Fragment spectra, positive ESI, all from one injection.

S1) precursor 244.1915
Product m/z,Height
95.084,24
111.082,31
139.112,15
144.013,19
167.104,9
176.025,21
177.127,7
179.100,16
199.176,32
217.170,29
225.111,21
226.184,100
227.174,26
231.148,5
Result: Ion formula C13H26NO3+; adduct and structure open. This scan alone may not settle the call. Eluted at 246 s.

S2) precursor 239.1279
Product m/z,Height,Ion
97.099,2,
105.033,22,C7H5O+
163.076,100,C10H11O2+ (C3H8O2 lost)
164.080,17,
215.029,2,
220.139,3,
221.206,2,
223.125,2,
223.169,2,
239.130,5,C13H19O4+ (precursor)
Result: Ion C13H19O4+, likely [M+H]+ of C13H18O4; structure open. This scan alone may not settle the call. Confidence 0.92. Eluted at 241 s.
Chance of each structure for C13H18O4 [M+H]+: 0.17 1-(2-hydroxypropoxy)propan-2-yl benzoate, CC(O)COCC(C)OC(=O)c1ccccc1 | 0.08 1-(1-hydroxypropan-2-yloxy)propan-2-yl benzoate, CC(CO)OCC(C)OC(=O)c1ccccc1 | 0.08 2-(2-hydroxypropoxy)propyl benzoate, CC(O)COC(C)COC(=O)c1ccccc1 | 0.05 3-(3-hydroxypropoxy)propyl benzoate, O=C(OCCCOCCCO)c1ccccc1 | 0.04 2-(1-hydroxypropan-2-yloxy)propyl benzoate, CC(CO)OC(C)COC(=O)c1ccccc1 | 0.58 none of these

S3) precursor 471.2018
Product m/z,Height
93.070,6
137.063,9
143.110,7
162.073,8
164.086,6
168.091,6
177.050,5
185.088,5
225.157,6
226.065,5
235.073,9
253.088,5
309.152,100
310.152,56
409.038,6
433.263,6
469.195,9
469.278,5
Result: Ion formula C26H31O8+; adduct and structure open. This scan alone may not settle the call. Eluted at 237 s.

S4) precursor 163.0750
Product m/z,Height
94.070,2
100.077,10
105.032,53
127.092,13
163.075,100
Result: Best ion formula, uncertain: C10H11O2+. Eluted at 244 s.

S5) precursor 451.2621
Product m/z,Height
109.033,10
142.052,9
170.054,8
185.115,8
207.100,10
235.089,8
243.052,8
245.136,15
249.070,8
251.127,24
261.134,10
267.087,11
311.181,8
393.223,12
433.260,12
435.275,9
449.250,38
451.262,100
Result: Candidate ion formulas, none certain: C24H39N2O4S+ (score 0.08, explains 72%). Eluted at 232 s.

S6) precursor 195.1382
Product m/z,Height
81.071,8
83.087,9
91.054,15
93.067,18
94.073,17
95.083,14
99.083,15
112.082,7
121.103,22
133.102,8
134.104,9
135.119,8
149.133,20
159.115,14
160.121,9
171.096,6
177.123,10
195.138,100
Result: Ion formula C12H19O2+; adduct and structure open. This scan alone may not settle the call. Eluted at 250 s.

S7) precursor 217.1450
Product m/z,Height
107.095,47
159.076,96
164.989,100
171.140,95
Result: Best ion formula, uncertain: C11H21O4+. This scan alone may not settle the call. Eluted at 236 s.

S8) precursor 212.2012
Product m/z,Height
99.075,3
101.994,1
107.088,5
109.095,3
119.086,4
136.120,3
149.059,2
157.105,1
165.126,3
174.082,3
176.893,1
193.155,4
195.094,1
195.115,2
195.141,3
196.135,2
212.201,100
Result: Best ion formula, uncertain: C13H26NO+. This scan alone may not settle the call. Eluted at 240 s.

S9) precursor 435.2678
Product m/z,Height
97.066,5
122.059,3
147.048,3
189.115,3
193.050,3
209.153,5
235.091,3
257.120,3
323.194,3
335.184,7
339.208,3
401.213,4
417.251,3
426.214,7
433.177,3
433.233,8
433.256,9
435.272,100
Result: No annotation. Eluted at 247 s.

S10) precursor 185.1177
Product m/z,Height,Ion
97.100,69,C7H13+ (C3H4O3 lost)
98.101,11,
106.078,7,
107.087,9,
108.090,9,
108.146,6,
123.084,13,
125.096,85,C8H13O+ (C2H4O2 lost)
135.080,27,C9H11O+ (CH6O2 lost)
140.993,11,
153.099,11,
157.123,11,C9H17O2+ (CO lost)
158.089,6,
163.114,100,
166.091,6,
167.138,14,
179.108,9,
181.127,18,
Result: Ion C10H17O3+, likely [M+H]+ of C10H16O3; structure open. This scan alone may not settle the call. Confidence 0.81. Eluted at 234 s.
Chance of each structure: 0.13 COC(=O)CCCCCCCC(=O)O as [M+H-H2O]+ | 0.05 methyl 3,6-dimethyl-2-oxocyclohexane-1-carboxylate, COC(=O)C1C(=O)C(C)CCC1C as [M+H]+ | 0.04 methyl 2,6-dimethyl-4-oxocyclohexane-1-carboxylate, COC(=O)C1C(C)CC(=O)CC1C as [M+H]+ | 0.03 methyl 2,2-dimethyl-4-oxocyclohexane-1-carboxylate, COC(=O)C1CCC(=O)CC1(C)C as [M+H]+ | 0.75 none of these

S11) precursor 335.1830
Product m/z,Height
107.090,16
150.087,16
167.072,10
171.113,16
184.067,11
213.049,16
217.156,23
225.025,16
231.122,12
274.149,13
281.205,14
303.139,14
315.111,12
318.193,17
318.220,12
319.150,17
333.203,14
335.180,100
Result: Best ion formula, uncertain: C17H28NaO5+. This scan alone may not settle the call. Eluted at 233 s.

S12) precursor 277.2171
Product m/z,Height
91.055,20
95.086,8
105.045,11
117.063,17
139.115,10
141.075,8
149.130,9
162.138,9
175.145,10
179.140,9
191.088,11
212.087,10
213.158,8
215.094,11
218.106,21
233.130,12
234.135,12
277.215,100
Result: Best ion formula, uncertain: C18H29O2+. This scan alone may not settle the call. Eluted at 250 s.

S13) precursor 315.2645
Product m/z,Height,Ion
212.202,100,C13H26NO+
213.205,14,
315.266,26,C17H35N2O3+ (precursor)
Result: [M+H]+ of C17H34N2O3; best candidate, uncertain: 2-[3-(decanoylamino)propyl-dimethylazaniumyl]acetate, CCCCCCCCCC(=O)NCCC[N+](C)(C)CC(=O)[O-]. Confidence 0.54. Eluted at 239 s.
Chance of each structure for C17H34N2O3 [M+H]+: 0.54 2-[3-(decanoylamino)propyl-dimethylazaniumyl]acetate, CCCCCCCCCC(=O)NCCC[N+](C)(C)CC(=O)[O-] | 0.46 none of these

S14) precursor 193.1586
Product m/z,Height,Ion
107.083,11,
109.105,17,
135.122,18,
137.090,5,
159.118,17,C12H15+ (CH6O lost)
161.059,36,
175.111,10,
175.147,58,C13H19+ (H2O lost)
176.157,57,
193.160,100,C13H21O+ (precursor)
Result: Ion C13H21O+, likely [M+H]+ of C13H20O; structure open. This scan alone may not settle the call. Confidence 0.89. Eluted at 234 s.
Chance of each structure for C13H20O [M+H]+: 0.31 beta-ionone, CC(=O)C=CC1=C(C)CCCC1(C)C | 0.12 Ionone, CC(=O)C=CC1C(C)=CCCC1(C)C | 0.05 Cycloionone, CC1=CC=C2C(C)(C)CCCC2(C)O1 | 0.04 4-(2,3,3-trimethylcyclohexen-1-yl)but-3-en-2-one, CC(=O)C=CC1=C(C)C(C)(C)CCC1 | 0.48 none of these

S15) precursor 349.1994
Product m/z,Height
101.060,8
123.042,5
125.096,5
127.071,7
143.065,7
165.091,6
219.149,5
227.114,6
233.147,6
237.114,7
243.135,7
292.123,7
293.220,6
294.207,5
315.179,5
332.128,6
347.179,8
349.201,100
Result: Best ion formula, uncertain: C20H29O5+. This scan alone may not settle the call. Eluted at 246 s.

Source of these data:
Organism or sample type: Homo sapiens
Acquired on: maXis
Study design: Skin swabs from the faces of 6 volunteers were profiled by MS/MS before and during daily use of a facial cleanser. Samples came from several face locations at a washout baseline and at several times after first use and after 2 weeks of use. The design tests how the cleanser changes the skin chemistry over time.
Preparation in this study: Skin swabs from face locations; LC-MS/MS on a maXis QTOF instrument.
This injection: treatment: Colgate facial cleanser; time: day 14, 24 hours after use; material: facial skin swab
Project: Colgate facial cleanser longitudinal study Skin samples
Tags: Facial cleanser, skin, temporal
Repository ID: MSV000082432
